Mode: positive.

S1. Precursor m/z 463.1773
133.0877: 4
164.1100: 3
166.1003: 5 (C5H16N3OS+)
167.0952: 3
193.1094: 4
213.0781: 6
226.0810: 5
227.0951: 5
253.0915: 6
254.0743: 16 (C14H12N3S+)
255.1174: 16
267.1238: 5
282.1083: 10 (C12H16N3O5+)
283.1213: 100 (C12H19N4O2S+)
283.3192: 3
284.1206: 22
285.1310: 4
296.1223: 4 (C17H18N3S+)
299.1136: 6
299.9836: 4
311.1531: 11 (C14H23N4O2S+)
312.1515: 17
313.1596: 7
338.0405: 3
365.0858: 17
393.1215: 17
394.1070: 3
436.2029: 4
What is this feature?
Tentative composition C20H27N6O5S+. A better scan would help confirm this. Estimated probability 0.67. Elutes at 1266 s.
Chance of each structure for C20H26N6O5S [M+H]+: CCCc1nc(C)c2c(=O)[nH]c(-c3cc(S(=O)(=O)NCCNC=O)ccc3OCC)nn12 (in silico): 0.13 | other: 0.87

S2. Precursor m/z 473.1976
100.0970: 13
136.0529: 13
166.0972: 6 (C8H12N3O+)
206.8190: 11
218.8457: 5
235.0008: 7
257.1030: 5
269.1425: 9 (C12H21N4OS+)
282.1035: 19
283.1222: 30
284.1280: 83 (C17H18NO3+)
285.1263: 15 (C13H21N2O3S+)
292.1048: 12 (C12H14N5O4+)
298.1358: 7
299.1022: 5 (C16H15N2O4+)
300.0778: 7
303.0384: 6
309.8593: 5
312.1626: 100 (C16H26NO3S+)
313.1650: 47
331.0796: 19
332.0980: 18 (C20H16N2OS+•)
333.0867: 5
341.1009: 7
349.0978: 14
350.0934: 5
351.0683: 8
377.1351: 37 (C19H17N6O3+)
Which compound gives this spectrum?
C22H29N6O4S+; most likely C22H28N6O4S as [M+H]+. No structure assigned. Estimated probability 0.74. Elutes at 1088 s.
Chance of each structure for C22H28N6O4S [M+H]+: CCCc1nc(C)c2c(=O)[nH]c(-c3cc(S(=O)(=O)N4C=CN(C)CC4)ccc3OCC)nn12 (in silico): 0.20 | other: 0.80

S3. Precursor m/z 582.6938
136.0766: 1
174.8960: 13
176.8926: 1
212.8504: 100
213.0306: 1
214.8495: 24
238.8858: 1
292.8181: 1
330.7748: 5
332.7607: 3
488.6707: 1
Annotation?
Reads as inorganic or metal-containing ion. Estimated probability 0.80. Elutes at 134 s.

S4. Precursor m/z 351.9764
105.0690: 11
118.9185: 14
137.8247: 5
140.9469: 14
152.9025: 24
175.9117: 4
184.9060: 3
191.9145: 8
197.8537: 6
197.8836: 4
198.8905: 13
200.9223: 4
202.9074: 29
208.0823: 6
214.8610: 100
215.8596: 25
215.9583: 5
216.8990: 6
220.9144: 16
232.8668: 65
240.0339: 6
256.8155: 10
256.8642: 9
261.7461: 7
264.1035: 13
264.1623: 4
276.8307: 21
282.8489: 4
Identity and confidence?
Reads as inorganic or metal-containing ion. Estimated probability 0.80. Elutes at 294 s.

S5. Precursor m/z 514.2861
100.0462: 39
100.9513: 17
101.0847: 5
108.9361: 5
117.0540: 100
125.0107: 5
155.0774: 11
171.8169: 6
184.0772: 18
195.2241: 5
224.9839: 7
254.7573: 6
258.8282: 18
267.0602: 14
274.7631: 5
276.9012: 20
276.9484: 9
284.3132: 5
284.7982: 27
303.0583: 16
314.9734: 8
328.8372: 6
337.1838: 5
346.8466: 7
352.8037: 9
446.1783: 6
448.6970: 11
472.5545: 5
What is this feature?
Tentative composition C22H44NO12+. Elutes at 904 s.

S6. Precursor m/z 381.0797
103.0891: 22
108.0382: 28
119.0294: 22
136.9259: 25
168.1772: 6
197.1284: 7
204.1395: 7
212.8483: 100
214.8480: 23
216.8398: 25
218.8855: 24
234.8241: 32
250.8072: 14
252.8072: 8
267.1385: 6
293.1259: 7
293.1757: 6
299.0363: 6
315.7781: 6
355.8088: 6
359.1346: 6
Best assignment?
Reads as inorganic or metal-containing ion. A better scan would help confirm this. Estimated probability 0.71. Elutes at 103 s.

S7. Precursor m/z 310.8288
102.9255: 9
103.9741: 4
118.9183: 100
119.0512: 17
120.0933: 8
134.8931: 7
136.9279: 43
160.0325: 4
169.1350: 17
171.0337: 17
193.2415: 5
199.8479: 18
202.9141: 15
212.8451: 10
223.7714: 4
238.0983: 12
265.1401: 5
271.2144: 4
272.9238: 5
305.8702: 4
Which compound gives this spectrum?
Reads as inorganic or metal-containing ion. Estimated probability 0.65. Elutes at 140 s.

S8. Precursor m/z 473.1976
109.0282: 6 (C6H5O2+)
109.0776: 10
166.0942: 17
255.1256: 8
256.0949: 23
269.1120: 6
283.1256: 35 (C17H19N2S+)
284.1208: 42 (C16H18N3S+)
286.1400: 10
287.0638: 6
288.8143: 8
295.1124: 6
299.0761: 6
312.1590: 100 (C19H22NO3+)
313.1619: 39
314.1645: 7
316.0938: 5
320.0493: 5
324.1414: 14
325.1392: 7
331.0840: 26
332.0901: 18
341.1126: 8
349.0903: 11
359.1107: 6
377.1264: 49
378.1201: 10
379.1118: 8
What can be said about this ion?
Tentative composition C22H29N6O4S+. Estimated probability 0.57. Elutes at 1103 s.
Chance of each structure for C22H28N6O4S [M+H]+: CCCc1nc(C)c2c(=O)[nH]c(-c3cc(S(=O)(=O)N4C=CN(C)CC4)ccc3OCC)nn12 (in silico): 0.20 | other: 0.80

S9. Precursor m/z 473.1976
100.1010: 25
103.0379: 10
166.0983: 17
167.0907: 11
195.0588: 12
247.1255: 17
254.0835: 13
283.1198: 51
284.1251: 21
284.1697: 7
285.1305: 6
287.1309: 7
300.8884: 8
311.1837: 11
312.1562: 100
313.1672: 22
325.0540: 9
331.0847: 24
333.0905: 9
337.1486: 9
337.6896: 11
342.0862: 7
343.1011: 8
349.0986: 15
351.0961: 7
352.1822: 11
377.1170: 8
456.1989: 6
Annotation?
Tentative composition C22H29N6O4S+. Elutes at 1119 s.

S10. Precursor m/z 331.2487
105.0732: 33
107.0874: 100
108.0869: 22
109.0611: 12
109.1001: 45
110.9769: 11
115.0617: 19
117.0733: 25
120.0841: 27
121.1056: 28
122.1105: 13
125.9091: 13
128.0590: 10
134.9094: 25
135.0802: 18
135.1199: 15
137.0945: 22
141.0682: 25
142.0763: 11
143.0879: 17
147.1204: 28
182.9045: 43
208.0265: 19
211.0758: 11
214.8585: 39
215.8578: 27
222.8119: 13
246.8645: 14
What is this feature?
Tentative composition C18H35O5+. A better scan would help confirm this. Much of the strong signal is not assigned to this ion. Elutes at 1381 s.

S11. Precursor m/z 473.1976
101.1021: 5
155.9690: 8
166.0992: 19
196.0863: 10
210.0732: 5
213.0555: 5
225.0796: 9 (C9H13N4OS+)
236.8502: 7
242.1078: 11 (C9H16N5OS+)
255.0821: 9
256.0986: 13
270.1046: 7
283.1160: 16 (C18H19OS+)
284.1240: 41
285.1246: 16
300.0969: 5
311.1612: 5 (C16H19N6O+)
312.1604: 100 (C19H22NO3+)
313.1566: 36
314.0542: 7
314.1749: 7 (C19H24NO3+)
320.0569: 6
331.0865: 21 (C15H15N4O3S+)
343.1049: 5
349.1031: 11
350.1061: 8
377.1264: 21
384.7570: 6
Identity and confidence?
C22H29N6O4S+; most likely C22H28N6O4S as [M+H]+. No structure assigned. Estimated probability 0.71. Elutes at 1086 s.
Chance of each structure for C22H28N6O4S [M+H]+: CCCc1nc(C)c2c(=O)[nH]c(-c3cc(S(=O)(=O)N4C=CN(C)CC4)ccc3OCC)nn12 (in silico): 0.13 | other: 0.87

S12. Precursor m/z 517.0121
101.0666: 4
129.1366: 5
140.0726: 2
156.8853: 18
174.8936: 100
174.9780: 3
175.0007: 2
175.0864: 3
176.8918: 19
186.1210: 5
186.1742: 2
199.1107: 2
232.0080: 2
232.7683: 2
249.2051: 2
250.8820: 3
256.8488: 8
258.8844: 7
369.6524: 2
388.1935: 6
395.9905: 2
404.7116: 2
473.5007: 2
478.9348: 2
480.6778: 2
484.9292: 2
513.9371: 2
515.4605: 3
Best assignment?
Reads as inorganic or metal-containing ion. Estimated probability 0.65. Elutes at 143 s.

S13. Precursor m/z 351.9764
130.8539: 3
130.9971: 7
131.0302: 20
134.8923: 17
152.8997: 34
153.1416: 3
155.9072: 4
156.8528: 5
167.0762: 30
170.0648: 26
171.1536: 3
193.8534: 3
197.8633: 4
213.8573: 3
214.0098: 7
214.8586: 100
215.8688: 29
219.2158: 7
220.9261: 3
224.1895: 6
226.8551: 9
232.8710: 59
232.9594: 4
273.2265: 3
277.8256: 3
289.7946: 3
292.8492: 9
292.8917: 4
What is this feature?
Reads as inorganic or metal-containing ion. Estimated probability 0.65. Elutes at 469 s.

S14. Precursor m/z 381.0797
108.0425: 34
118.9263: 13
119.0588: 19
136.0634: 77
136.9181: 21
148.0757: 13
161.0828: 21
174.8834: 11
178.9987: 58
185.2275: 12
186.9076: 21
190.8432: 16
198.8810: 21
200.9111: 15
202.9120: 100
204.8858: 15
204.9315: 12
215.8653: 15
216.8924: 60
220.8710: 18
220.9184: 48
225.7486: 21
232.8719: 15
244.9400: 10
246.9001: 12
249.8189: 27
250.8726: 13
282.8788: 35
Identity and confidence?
Reads as inorganic or metal-containing ion. Estimated probability 0.65. Elutes at 204 s.

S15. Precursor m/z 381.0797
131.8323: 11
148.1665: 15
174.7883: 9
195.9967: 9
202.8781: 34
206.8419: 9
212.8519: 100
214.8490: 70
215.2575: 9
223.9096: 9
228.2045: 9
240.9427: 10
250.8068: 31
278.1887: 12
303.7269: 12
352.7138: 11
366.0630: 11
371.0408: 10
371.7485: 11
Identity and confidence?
Reads as inorganic or metal-containing ion. Estimated probability 0.65. Elutes at 121 s.

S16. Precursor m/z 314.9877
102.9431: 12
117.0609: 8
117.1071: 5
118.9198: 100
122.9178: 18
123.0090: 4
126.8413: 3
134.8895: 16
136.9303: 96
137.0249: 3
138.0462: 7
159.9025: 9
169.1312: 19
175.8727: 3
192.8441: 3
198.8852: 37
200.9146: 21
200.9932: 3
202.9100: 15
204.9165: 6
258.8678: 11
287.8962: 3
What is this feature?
Reads as inorganic or metal-containing ion. Estimated probability 0.65. Elutes at 155 s.

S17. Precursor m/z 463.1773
101.0204: 8
105.0708: 7 (C8H9+)
111.0900: 20
119.0463: 16
145.0180: 13
149.0705: 16 (C8H9N2O+)
165.0540: 22 (C9H9O3+)
184.0504: 7
198.0685: 9
214.0835: 9
225.0866: 5 (C10H13N2O4+)
237.0845: 5
241.0731: 10
254.0795: 12
256.0821: 20 (C12H10N5O2+)
269.1448: 15 (C14H23NO2S+•)
270.8030: 10
283.1163: 100 (C12H17N3O5+•)
283.2039: 7
284.1243: 11 (C12H18N3O5+)
299.1087: 32 (C16H17N3OS+•)
300.1009: 7 (C12H18N3O4S+)
310.1404: 10 (C14H20N3O5+)
312.1476: 8
331.1956: 14 (C18H27N4S+)
336.0471: 7
365.0927: 22
394.1350: 11
Best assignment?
Tentative composition C20H27N6O5S+. A better scan would help confirm this. Estimated probability 0.63. Elutes at 1279 s.

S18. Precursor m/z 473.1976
100.1007: 21
150.0604: 7
166.9787: 6
167.0979: 7
241.0708: 7
255.0922: 10 (C18H11N2+)
255.1267: 9 (C11H19N4OS+)
256.1021: 21 (C15H16N2S+•)
263.0963: 7 (C12H15N4OS+)
273.0571: 5 (C15H13O3S+)
273.0877: 3
282.1106: 4
283.1161: 26
284.1278: 65 (C17H18NO3+)
285.1374: 25 (C12H21N4O2S+)
285.2126: 6
286.1262: 4
311.1644: 4
312.1578: 100
313.1530: 12 (C16H19N5O2+•)
314.1571: 4
331.0893: 39 (C20H15N2OS+)
333.0630: 3
337.1480: 7 (C19H21N4S+)
347.0918: 4
349.0981: 16
377.1338: 17
379.1286: 6
What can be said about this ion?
Tentative composition C22H29N6O4S+. Estimated probability 0.57. Elutes at 1091 s.
Chance of each structure for C22H28N6O4S [M+H]+: CCCc1nc(C)c2c(=O)[nH]c(-c3cc(S(=O)(=O)N4C=CN(C)CC4)ccc3OCC)nn12 (in silico): 0.11 | other: 0.89

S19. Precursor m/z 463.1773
156.0541: 4
169.0320: 4
183.0513: 5 (C6H7N4O3+)
199.0671: 6
204.1092: 6 (C6H14N5O3+)
211.0709: 4 (C9H11N2O4+)
220.1239: 5
226.0867: 5 (C14H12NO2+)
254.0771: 14 (C10H12N3O5+)
255.1084: 6 (C10H15N4O4+)
256.1238: 4
269.1395: 5
278.1087: 13 (C14H18N2O2S+•)
282.1066: 7 (C16H16N3S+)
283.1200: 100
284.1257: 22
284.1707: 7
297.1381: 4
299.1146: 17 (C15H15N4O3+)
300.1182: 6
311.1534: 24 (C14H23N4O2S+)
312.1575: 15
313.1699: 4
336.0528: 5
361.1446: 6 (C16H21N6O2S+)
365.0899: 17
366.0891: 5
393.1101: 8
What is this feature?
Tentative composition C20H27N6O5S+. A better scan would help confirm this. Estimated probability 0.65. Elutes at 1270 s.
Chance of each structure for C20H26N6O5S [M+H]+: CCCc1nc(C)c2c(=O)[nH]c(-c3cc(S(=O)(=O)NCCNC=O)ccc3OCC)nn12 (in silico): 0.13 | other: 0.87

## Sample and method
Source: Homo sapiens
Mass spectrometer: 6530 QTOF
Time: 4 h
Dataset: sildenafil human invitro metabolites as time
